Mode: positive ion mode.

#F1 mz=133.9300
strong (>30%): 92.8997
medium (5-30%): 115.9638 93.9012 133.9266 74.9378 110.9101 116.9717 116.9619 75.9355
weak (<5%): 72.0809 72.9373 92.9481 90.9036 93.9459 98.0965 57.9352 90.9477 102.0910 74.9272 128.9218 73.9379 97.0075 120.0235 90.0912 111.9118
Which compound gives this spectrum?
Reads as inorganic or metal-containing ion. Estimated probability 0.65. Retention time: 15 s.

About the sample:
Acquired on: Q Exactive
Run details: run type: blank
Study: ABX 3D Mouse Plates 22-28
Keywords: 3DMouse
